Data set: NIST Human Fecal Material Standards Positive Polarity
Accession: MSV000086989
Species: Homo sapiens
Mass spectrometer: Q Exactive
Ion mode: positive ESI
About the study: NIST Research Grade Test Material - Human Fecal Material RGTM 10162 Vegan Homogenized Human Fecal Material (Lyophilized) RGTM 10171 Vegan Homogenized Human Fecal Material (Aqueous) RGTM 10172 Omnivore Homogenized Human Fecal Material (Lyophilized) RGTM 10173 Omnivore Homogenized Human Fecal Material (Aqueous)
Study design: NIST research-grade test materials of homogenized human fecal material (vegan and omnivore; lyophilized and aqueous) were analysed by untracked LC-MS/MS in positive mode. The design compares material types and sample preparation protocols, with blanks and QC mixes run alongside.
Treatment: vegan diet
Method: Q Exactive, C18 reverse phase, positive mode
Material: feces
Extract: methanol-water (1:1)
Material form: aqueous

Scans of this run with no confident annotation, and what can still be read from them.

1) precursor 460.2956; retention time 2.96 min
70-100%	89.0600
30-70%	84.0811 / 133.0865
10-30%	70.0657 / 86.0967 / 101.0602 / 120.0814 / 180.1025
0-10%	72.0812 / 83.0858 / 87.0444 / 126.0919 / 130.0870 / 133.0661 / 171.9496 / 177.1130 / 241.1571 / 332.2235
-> By mass alone: 133.0865 C6H13O3+, 130.0870 C6H12NO2+, 126.0919 C7H12NO+, 120.0814 C8H10N+, 101.0602 C5H9O2+, 89.0600 C4H9O2+, 87.0444 C4H7O2+, 86.0967 C5H12N+, 84.0811 C5H10N+, 83.0858 C6H11+, 72.0812 C4H10N+, 70.0657 C4H8N+. No confident formula. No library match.

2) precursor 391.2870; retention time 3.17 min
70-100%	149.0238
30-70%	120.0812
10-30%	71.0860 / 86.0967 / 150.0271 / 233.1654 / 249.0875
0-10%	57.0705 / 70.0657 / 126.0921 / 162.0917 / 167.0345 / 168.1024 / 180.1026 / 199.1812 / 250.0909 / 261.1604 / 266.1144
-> By mass alone: 120.0812 C8H10N+, 86.0967 C5H12N+, 71.0860 C5H11+, 57.0705 C4H9+. No confident formula. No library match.

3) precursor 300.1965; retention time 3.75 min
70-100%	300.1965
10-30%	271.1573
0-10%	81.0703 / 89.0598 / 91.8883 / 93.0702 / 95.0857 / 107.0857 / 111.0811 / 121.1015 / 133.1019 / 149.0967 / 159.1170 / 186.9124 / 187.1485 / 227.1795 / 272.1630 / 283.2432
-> C19H26NO2+; most likely C19H25NO2 as [M+H]+. No structure assigned. Estimated probability 0.82.
Fragment ions: m/z 81.0703 C6H9+ | m/z 93.0702 C7H9+ | m/z 95.0857 C7H11+ | m/z 107.0857 C8H11+ | m/z 111.0811 C7H11O+ | m/z 121.1015 C9H13+ | m/z 133.1019 C10H13+ | m/z 149.0967 C10H13O+ | m/z 159.1170 C12H15+ | m/z 187.1485 C14H19+ | m/z 227.1795 C17H23+ | m/z 271.1573 C17H21NO2+• | m/z 300.1965 precursor

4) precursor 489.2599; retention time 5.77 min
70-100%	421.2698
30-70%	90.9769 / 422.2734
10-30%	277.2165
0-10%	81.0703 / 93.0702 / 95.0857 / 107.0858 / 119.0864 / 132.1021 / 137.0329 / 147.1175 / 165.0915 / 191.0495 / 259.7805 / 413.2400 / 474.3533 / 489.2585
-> By mass alone: 147.1175 C11H15+, 132.1021 C6H14NO2+, 119.0864 C9H11+, 107.0858 C8H11+, 95.0857 C7H11+, 93.0702 C7H9+, 81.0703 C6H9+. No confident formula. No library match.

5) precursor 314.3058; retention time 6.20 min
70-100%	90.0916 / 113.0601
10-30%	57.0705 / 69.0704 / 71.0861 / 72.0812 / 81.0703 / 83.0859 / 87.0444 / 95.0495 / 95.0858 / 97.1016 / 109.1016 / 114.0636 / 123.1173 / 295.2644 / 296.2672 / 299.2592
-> C19H40NO2+; most likely C19H39NO2 as [M+H]+. No structure assigned. Estimated probability 0.85.
Fragment ions: m/z 57.0705 C4H9+ | m/z 69.0704 C5H9+ | m/z 71.0861 C5H11+ | m/z 72.0812 C4H10N+ | m/z 81.0703 C6H9+ | m/z 83.0859 C6H11+ | m/z 87.0444 C4H7O2+ | m/z 90.0916 C4H12NO+ | m/z 95.0495 C6H7O+ | m/z 95.0858 C7H11+ | m/z 97.1016 C7H13+ | m/z 109.1016 C8H13+ | m/z 113.0601 C6H9O2+ | m/z 123.1173 C9H15+

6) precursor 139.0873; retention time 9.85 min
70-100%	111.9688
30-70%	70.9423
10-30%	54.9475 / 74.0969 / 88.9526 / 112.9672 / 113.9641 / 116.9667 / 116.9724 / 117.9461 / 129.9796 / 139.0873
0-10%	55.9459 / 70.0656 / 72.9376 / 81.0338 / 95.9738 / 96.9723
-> By mass alone: 81.0338 C5H5O+, 74.0969 C4H12N+, 70.0656 C4H8N+. No confident formula. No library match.
